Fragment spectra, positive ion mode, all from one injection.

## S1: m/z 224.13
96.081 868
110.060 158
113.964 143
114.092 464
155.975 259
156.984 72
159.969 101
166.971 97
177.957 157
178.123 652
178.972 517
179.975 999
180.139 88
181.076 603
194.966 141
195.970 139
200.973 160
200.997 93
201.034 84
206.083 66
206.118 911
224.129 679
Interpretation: By mass alone: 114.092 C6H12NO+, 110.060 C6H8NO+, 96.081 C6H10N+. Elutes at 4.2 min.

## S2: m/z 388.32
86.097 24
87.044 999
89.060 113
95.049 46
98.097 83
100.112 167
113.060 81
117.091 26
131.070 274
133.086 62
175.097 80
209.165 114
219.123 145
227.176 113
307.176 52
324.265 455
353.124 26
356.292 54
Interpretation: By mass alone: 133.086 C6H13O3+, 131.070 C6H11O3+, 113.060 C6H9O2+, 100.112 C6H14N+, 98.097 C6H12N+, 89.060 C4H9O2+, 87.044 C4H7O2+. Elutes at 4.3 min.

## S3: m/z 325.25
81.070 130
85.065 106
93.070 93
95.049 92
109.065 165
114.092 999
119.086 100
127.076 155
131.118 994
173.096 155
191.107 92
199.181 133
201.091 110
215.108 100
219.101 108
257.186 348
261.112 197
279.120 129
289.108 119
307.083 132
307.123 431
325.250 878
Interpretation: By mass alone: 131.118 C6H15N2O+, 127.076 C7H11O2+, 119.086 C9H11+, 114.092 C6H12NO+, 109.065 C7H9O+, 95.049 C6H7O+, 93.070 C7H9+, 85.065 C5H9O+, 81.070 C6H9+. Elutes at 4.2 min.

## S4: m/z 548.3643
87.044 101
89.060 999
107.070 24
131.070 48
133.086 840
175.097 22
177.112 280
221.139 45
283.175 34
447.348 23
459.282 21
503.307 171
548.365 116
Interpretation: By mass alone: 133.086 C6H13O3+, 89.060 C4H9O2+, 87.044 C4H7O2+. Elutes at 4.3 min.

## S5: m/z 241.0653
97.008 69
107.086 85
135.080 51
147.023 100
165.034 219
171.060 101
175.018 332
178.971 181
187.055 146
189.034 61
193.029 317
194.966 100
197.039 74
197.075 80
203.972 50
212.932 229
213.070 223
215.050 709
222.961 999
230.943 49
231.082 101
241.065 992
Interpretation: By mass alone: 135.080 C9H11O+, 107.086 C8H11+. Elutes at 4.3 min.

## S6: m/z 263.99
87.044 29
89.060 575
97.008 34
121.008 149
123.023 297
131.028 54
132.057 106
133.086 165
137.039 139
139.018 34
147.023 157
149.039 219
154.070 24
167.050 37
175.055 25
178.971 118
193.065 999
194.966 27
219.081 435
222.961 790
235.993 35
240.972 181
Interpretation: Reads as inorganic or metal-containing ion. A better scan would help confirm this. Confidence 0.78. Elutes at 4.2 min.

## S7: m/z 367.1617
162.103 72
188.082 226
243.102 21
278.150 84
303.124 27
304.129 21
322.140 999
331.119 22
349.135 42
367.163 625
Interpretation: By mass alone: 162.103 C9H12N3+. Elutes at 4.3 min.

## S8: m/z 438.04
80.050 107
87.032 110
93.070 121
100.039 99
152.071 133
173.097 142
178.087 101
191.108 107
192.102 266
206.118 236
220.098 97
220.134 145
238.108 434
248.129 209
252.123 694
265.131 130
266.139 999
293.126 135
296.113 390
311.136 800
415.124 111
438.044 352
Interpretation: By mass alone: 152.071 C8H10NO2+, 100.039 C4H6NO2+, 93.070 C7H9+, 80.050 C5H6N+. Elutes at 4.2 min.

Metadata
Study organism: Pseudonitzschia
MS platform: Q-Exactive
This injection: setting: coastal seawater site; extract: unfiltered; material: coastal seawater dissolved organic matter
Study: Pseudonitzschia Metabolomes
Tags: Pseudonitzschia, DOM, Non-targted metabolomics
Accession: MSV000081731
